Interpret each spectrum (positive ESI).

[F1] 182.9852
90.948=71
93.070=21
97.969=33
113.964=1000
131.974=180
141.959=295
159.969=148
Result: Likely inorganic or metal-containing ion. (p = 0.80). Elutes at 488 s.

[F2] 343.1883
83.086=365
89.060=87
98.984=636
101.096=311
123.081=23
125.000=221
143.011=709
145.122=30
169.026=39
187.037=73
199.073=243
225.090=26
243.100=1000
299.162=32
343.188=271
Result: Tentatively bis(2-butoxyethyl) 2-hydroxyethyl phosphate, CCCCOCCOP(=O)(OCCO)OCCOCCCC (C14H31O7P, [M+H]+). Class: Organic phosphoric acids and derivatives. (p = 0.63). Elutes at 488 s.
Ranked candidates for C14H31O7P [M+H]+: 0.63 bis(2-butoxyethyl) 2-hydroxyethyl phosphate, CCCCOCCOP(=O)(OCCO)OCCOCCCC; 0.05 CCCCOCCOCCOP(=O)(O)OCCOCCCC (in silico); 0.32 other
Assigned peaks: 343.188: precursor; 243.100: C8H20O6P+; 199.073: C6H16O5P+; 187.037: C4H12O6P+; 143.011: C2H8O5P+; 125.000: C2H6O4P+; 101.096: C6H13O+; 98.984: H4O4P+; 89.060: C4H9O2+; 83.086: C6H11+

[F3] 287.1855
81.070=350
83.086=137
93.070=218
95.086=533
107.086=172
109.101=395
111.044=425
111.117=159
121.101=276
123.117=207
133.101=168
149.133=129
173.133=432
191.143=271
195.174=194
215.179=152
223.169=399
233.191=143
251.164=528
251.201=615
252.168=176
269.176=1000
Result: [M+H]+ of C15H26O5; a weak lead is 4-oxopentadecanedioic acid, O=C(O)CCCCCCCCCCC(=O)CCC(=O)O or something close to it. (p = 0.50). Elutes at 489 s.
Ranked candidates for C15H26O5 [M+H]+: 0.33 4-oxopentadecanedioic acid, O=C(O)CCCCCCCCCCC(=O)CCC(=O)O; 0.67 other
Assigned peaks: 269.176: C15H25O4+ (loss of H2O); 251.164: C15H23O3+ (loss of 2 H2O); 223.169: C14H23O2+ (loss of CH2O2 + H2O); 195.174: C13H23O+ (loss of C2H4O4); 191.143: C13H19O+ (loss of C2H8O4); 173.133: C13H17+; 149.133: C11H17+; 133.101: C10H13+; 123.117: C9H15+; 121.101: C9H13+; 111.117: C8H15+; 111.044: C6H7O2+; 109.101: C8H13+; 107.086: C8H11+; 95.086: C7H11+; 93.070: C7H9+; 83.086: C6H11+; 81.070: C6H9+

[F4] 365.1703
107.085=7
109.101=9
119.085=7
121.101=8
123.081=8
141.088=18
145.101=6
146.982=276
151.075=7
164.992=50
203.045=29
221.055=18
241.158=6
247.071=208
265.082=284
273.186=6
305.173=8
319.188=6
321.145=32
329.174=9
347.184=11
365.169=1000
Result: Likely bis(2-butoxyethyl) 2-hydroxyethyl phosphate, CCCCOCCOP(=O)(OCCO)OCCOCCCC (C14H31O7P, [M+Na]+). Class: Organic phosphoric acids and derivatives. (p = 0.74). Elutes at 490 s.
Ranked candidates for C14H31O7P [M+Na]+: 0.74 bis(2-butoxyethyl) 2-hydroxyethyl phosphate, CCCCOCCOP(=O)(OCCO)OCCOCCCC; 0.26 other
Assigned peaks: 365.169: precursor; 321.145: C12H27NaO6P+ (loss of C2H4O); 265.082: C8H19NaO6P+; 247.071: C8H17NaO5P+; 221.055: C6H15NaO5P+; 203.045: C6H13NaO4P+; 164.992: C2H7NaO5P+; 146.982: C2H5NaO4P+; 141.088: C6H14NaO2+

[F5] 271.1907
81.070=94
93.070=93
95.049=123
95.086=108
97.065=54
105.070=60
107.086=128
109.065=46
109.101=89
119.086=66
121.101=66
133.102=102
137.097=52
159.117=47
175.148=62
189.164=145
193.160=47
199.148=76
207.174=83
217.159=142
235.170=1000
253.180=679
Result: A weak lead: FA 15:2;O2, C15H26O4, [M+H]+. (p = 0.59). Elutes at 496 s.
Assigned peaks: 253.180: C15H25O3+ (loss of H2O); 235.170: C15H23O2+ (loss of 2 H2O); 217.159: C15H21O+ (loss of 3 H2O); 207.174: C14H23O+ (loss of CH2O2 + H2O); 199.148: C15H19+ (loss of H8O4); 193.160: C13H21O+ (loss of C2H6O3); 189.164: C14H21+ (loss of CH6O4); 175.148: C13H19+ (loss of C2H8O4); 159.117: C12H15+; 137.097: C9H13O+; 133.102: C10H13+; 121.101: C9H13+; 119.086: C9H11+; 109.101: C8H13+; 109.065: C7H9O+; 107.086: C8H11+; 105.070: C8H9+; 97.065: C6H9O+; 95.086: C7H11+; 95.049: C6H7O+; 93.070: C7H9+; 81.070: C6H9+

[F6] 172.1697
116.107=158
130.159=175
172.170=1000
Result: Likely formula C10H21NO ([M+H]+, ion C10H22NO+). Class: Carboxylic acids and derivatives. (p = 0.99). Elutes at 499 s.
Ranked candidates for C10H21NO [M+H]+: 0.39 N,N-Dibutylacetamide, CCCCN(CCCC)C(C)=O; 0.61 other
Assigned peaks: 172.170: precursor; 130.159: C8H20N+ (loss of C2H2O); 116.107: C6H14NO+ (loss of C4H8)

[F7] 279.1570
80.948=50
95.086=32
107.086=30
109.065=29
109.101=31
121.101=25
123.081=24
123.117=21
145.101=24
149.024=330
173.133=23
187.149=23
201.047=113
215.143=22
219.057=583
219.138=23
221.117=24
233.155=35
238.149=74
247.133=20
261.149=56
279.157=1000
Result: Ion formula probably C14H24NaO4+. This ion alone may not settle the call. Elutes at 502 s.

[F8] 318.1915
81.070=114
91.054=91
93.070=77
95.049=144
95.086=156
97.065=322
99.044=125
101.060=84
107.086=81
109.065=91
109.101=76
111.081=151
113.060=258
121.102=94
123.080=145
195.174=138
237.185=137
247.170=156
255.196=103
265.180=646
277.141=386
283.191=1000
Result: Composition C15H28NO6+; not identified further. This scan alone may not settle the call. Much of the strong signal is not assigned to this ion. Elutes at 504 s.

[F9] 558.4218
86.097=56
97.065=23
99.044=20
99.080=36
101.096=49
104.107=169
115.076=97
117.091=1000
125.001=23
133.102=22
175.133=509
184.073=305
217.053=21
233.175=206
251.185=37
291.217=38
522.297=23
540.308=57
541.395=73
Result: Low-mass fragments fit 117.091 C6H13O2+, 115.076 C6H11O2+, 104.107 C5H14NO+, 86.097 C5H12N+. Possible markers: 104.107 (choline). Elutes at 505 s.

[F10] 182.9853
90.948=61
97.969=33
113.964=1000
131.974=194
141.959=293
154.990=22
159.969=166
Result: Likely inorganic or metal-containing ion. (p = 0.80). Elutes at 518 s.

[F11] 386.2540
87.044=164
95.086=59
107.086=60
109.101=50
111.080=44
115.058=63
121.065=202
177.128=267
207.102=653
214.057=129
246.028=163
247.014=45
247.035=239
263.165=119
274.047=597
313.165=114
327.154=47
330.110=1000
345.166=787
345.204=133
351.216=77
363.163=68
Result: Composition C20H36NO6+; not identified further. Elutes at 529 s.

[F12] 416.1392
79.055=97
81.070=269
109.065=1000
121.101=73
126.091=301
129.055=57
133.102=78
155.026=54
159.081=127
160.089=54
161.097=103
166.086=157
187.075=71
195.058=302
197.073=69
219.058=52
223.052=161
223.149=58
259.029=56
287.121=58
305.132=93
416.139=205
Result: Ion formula probably C20H28Cl2NO4+. (p = 0.62). Elutes at 533 s.
Assigned peaks: 416.139: precursor; 305.132: C18H22ClO2+; 259.029: C12H13Cl2O2+; 223.149: C17H19+; 223.052: C12H12ClO2+; 219.058: C13H12ClO+; 197.073: C11H14ClO+; 195.058: C11H12ClO+; 187.075: C12H11O2+; 166.086: C9H12NO2+; 161.097: C11H13O+; 160.089: C8H15ClN+; 159.081: C11H11O+; 155.026: C8H8ClO+; 133.102: C10H13+; 129.055: C6H9O3+; 126.091: C7H12NO+; 121.101: C9H13+; 109.065: C7H9O+; 81.070: C6H9+; 79.055: C6H7+

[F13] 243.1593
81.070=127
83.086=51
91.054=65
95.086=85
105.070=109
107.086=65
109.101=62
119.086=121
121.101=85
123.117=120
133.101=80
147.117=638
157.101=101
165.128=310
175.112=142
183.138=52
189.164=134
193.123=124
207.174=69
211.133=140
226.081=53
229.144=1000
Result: A weak lead: FA 12:2;O2 methyl ester, C13H22O4, [M+H]+. (p = 0.54). Elutes at 535 s.
Assigned peaks: 229.144: C12H21O4+ (loss of CH2); 211.133: C12H19O3+ (loss of CH4O); 193.123: C12H17O2+ (loss of CH6O2); 183.138: C11H19O2+ (loss of C2H4O2); 175.112: C12H15O+ (loss of CH8O3); 165.128: C11H17O+ (loss of C2H6O3); 157.101: C12H13+ (loss of CH10O4); 147.117: C11H15+ (loss of C2H8O4); 133.101: C10H13+; 123.117: C9H15+; 121.101: C9H13+; 119.086: C9H11+; 109.101: C8H13+; 107.086: C8H11+; 105.070: C8H9+; 95.086: C7H11+; 91.054: C7H7+; 83.086: C6H11+; 81.070: C6H9+

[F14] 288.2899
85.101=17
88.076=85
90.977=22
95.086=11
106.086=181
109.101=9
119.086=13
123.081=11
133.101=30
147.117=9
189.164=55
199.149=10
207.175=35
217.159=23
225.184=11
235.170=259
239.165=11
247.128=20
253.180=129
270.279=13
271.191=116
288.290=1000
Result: Composition C17H38NO2+; not identified further. Elutes at 543 s.

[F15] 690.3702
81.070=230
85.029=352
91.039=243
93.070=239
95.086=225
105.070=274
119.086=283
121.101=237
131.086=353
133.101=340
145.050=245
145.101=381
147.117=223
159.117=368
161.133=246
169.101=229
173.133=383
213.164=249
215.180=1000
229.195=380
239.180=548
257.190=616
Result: Ion formula probably C33H56NO14+. Elutes at 547 s.
Assigned peaks: 257.190: C18H25O+; 239.180: C18H23+; 229.195: C17H25+; 215.180: C16H23+; 213.164: C16H21+; 173.133: C13H17+; 169.101: C13H13+; 161.133: C12H17+; 159.117: C12H15+; 147.117: C11H15+; 145.101: C11H13+; 145.050: C6H9O4+; 133.101: C10H13+; 131.086: C10H11+; 121.101: C9H13+; 119.086: C9H11+; 105.070: C8H9+; 95.086: C7H11+; 93.070: C7H9+; 91.039: C3H7O3+; 85.029: C4H5O2+; 81.070: C6H9+

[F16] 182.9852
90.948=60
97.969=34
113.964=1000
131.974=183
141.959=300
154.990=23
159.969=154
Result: Likely inorganic or metal-containing ion. (p = 0.80). Elutes at 551 s.

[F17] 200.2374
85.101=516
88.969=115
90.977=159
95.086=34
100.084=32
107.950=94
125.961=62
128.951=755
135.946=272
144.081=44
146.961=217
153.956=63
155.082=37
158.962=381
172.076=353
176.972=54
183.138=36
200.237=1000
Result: Composition C13H30N+; not identified further. This scan alone may not settle the call. Much of the strong signal is not assigned to this ion. Elutes at 556 s.

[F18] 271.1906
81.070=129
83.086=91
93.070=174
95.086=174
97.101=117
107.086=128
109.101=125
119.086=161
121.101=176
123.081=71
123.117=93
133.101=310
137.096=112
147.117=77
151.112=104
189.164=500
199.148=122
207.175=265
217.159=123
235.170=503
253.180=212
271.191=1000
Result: Likely formula C15H26O4 ([M+H]+, ion C15H27O4+). Class: Fatty Acyls. (p = 0.86). Elutes at 559 s.
Assigned peaks: 271.191: precursor; 253.180: C15H25O3+ (loss of H2O); 235.170: C15H23O2+ (loss of 2 H2O); 217.159: C15H21O+ (loss of 3 H2O); 207.175: C14H23O+ (loss of CH2O2 + H2O); 199.148: C15H19+ (loss of H8O4); 189.164: C14H21+ (loss of CH6O4); 151.112: C10H15O+; 147.117: C11H15+; 137.096: C9H13O+; 133.101: C10H13+; 123.117: C9H15+; 123.081: C8H11O+; 121.101: C9H13+; 119.086: C9H11+; 109.101: C8H13+; 107.086: C8H11+; 97.101: C7H13+; 95.086: C7H11+; 93.070: C7H9+; 83.086: C6H11+; 81.070: C6H9+

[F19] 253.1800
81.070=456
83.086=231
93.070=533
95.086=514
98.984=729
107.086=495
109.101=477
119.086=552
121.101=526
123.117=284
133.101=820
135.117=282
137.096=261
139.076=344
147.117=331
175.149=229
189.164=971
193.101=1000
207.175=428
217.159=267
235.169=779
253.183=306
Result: Composition C15H25O3+; not identified further. (p = 1.00). Elutes at 560 s.
Assigned peaks: 253.183: precursor; 235.169: C15H23O2+ (loss of H2O); 217.159: C15H21O+ (loss of 2 H2O); 207.175: C14H23O+ (loss of CH2O2); 189.164: C14H21+ (loss of CH2O2 + H2O); 175.149: C13H19+ (loss of C2H6O3); 147.117: C11H15+; 139.076: C8H11O2+; 137.096: C9H13O+; 135.117: C10H15+; 133.101: C10H13+; 123.117: C9H15+; 121.101: C9H13+; 119.086: C9H11+; 109.101: C8H13+; 107.086: C8H11+; 95.086: C7H11+; 93.070: C7H9+; 83.086: C6H11+; 81.070: C6H9+

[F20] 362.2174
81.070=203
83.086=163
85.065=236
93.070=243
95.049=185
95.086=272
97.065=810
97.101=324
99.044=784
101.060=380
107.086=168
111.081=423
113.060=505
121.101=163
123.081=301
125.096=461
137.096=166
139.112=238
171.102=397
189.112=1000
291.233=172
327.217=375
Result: Ion formula probably C17H32NO7+. (p = 0.60). Elutes at 564 s.
Ranked candidates for C17H28O7 [M+NH4]+: 0.30 Monic acid A, CC(=CC(=O)O)CC1OCC(CC2OC2C(C)C(C)O)C(O)C1O; 0.12 CC(=CC(=O)O)C(O)C1OCC(CC=CC(C)C(C)O)C(O)C1O; 0.03 CC(=CC(=O)O)CC1(CC2OC2C(C)C(C)O)OCCC(O)C1O; 0.55 other
Assigned peaks: 189.112: C9H17O4+; 171.102: C9H15O3+; 139.112: C9H15O+; 137.096: C9H13O+; 125.096: C8H13O+; 123.081: C8H11O+; 121.101: C9H13+; 113.060: C6H9O2+; 111.081: C7H11O+; 107.086: C8H11+; 101.060: C5H9O2+; 99.044: C5H7O2+; 97.101: C7H13+; 97.065: C6H9O+; 95.086: C7H11+; 95.049: C6H7O+; 93.070: C7H9+; 85.065: C5H9O+; 83.086: C6H11+; 81.070: C6H9+

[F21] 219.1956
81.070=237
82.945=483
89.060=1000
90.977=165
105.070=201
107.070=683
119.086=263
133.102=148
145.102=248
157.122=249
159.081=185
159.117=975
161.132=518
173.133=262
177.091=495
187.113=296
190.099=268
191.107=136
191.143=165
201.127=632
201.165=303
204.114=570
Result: Likely formula C12H26O3 ([M+H]+, ion C12H27O3+). Elutes at 567 s.

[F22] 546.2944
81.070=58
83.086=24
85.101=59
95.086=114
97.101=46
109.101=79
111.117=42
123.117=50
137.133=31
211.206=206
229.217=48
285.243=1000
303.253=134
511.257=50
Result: A weak lead: SQMG 14:0, C23H44O11S, [M+NH4]+. (p = 0.67). Elutes at 569 s.
Assigned peaks: 511.257: C23H43O10S+ (loss of H2O + NH3); 303.253: C17H35O4+; 285.243: C17H33O3+; 229.217: C14H29O2+; 211.206: C14H27O+; 123.117: C9H15+; 111.117: C8H15+; 109.101: C8H13+; 97.101: C7H13+; 95.086: C7H11+; 85.101: C6H13+; 81.070: C6H9+

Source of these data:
Source given for the study: environmental samples
Acquired on: Q Exactive
Material: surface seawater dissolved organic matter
Setting: pier surface seawater
Extract: solid phase extraction (PPL)
Dataset: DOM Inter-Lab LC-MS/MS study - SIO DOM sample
